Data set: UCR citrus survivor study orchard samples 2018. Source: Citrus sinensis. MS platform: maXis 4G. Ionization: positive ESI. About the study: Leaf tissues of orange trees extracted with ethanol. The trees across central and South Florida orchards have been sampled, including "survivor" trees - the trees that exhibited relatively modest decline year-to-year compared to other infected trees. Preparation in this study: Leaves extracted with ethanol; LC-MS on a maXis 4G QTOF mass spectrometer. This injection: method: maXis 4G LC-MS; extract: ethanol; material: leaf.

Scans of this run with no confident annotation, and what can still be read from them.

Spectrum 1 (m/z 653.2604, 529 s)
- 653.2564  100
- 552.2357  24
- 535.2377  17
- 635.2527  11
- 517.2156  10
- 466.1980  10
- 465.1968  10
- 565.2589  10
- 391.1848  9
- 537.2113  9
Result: Candidate ion formulas, none certain: C36H37N4O8+ (90% of fragment height).

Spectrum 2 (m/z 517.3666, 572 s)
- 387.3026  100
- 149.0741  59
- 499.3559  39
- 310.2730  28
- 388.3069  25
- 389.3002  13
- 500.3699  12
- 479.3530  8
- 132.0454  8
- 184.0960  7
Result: Tentative composition C27H53N2O5S+. Confidence 0.61.
Possible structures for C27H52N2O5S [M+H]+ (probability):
  CCCCCCCCCCCCCCCC(=O)SCCNC(=O)CCNC(=O)C(O)C(C)(C)CO (in silico) 10%
  CC(C)CCCCCCCCCCCCC(=O)SCCNC(=O)CCNC(=O)C(O)C(C)(C)CO (in silico) 3%
  something else 87%
Peaks:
  149.0741 C5H13N2OS+
  184.0960 C9H14NO3+
  310.2730 C19H36NO2+
  479.3530 C24H51N2O5S+ loss of C3H2
  499.3559 C27H51N2O4S+ loss of H2O

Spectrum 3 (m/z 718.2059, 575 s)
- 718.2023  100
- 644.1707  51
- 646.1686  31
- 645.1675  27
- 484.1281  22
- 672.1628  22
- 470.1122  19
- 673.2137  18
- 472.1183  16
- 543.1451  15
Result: Neutral losses: C2H6O to 672.1628.

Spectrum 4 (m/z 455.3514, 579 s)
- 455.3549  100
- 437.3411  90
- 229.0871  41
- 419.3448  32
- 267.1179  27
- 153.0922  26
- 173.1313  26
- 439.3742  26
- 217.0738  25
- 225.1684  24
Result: Neutral losses: H2O to 437.3411.

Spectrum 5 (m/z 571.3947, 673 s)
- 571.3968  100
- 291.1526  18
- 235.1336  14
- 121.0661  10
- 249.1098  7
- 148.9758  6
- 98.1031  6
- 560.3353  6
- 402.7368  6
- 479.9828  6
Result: No confident match or formula.

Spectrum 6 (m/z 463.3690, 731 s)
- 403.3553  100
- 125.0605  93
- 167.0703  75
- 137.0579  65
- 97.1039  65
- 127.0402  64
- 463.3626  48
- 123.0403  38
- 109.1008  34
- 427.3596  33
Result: Small ions: 125.0605 C7H9O2+, 109.1008 C8H13+.

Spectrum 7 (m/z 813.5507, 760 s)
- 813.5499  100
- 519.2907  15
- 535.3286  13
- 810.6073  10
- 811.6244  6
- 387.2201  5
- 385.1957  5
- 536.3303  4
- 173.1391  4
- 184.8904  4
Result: Small ions: 173.1391 C7H17N4O+.

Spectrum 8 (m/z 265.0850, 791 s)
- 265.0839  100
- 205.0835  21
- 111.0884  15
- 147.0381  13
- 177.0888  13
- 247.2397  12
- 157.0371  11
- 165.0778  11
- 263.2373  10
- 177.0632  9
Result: Tentative composition C15H14NaO3+. This ion alone may not settle the call.

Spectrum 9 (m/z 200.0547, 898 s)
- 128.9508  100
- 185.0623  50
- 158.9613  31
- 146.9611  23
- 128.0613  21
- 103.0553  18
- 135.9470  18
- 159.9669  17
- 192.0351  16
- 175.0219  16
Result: Unknown.

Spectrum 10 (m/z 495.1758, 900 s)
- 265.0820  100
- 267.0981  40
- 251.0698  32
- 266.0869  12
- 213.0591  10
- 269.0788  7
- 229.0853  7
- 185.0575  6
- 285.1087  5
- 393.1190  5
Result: Candidate ion formulas, none certain: C18H31N4O10S+ (98% of fragment height).
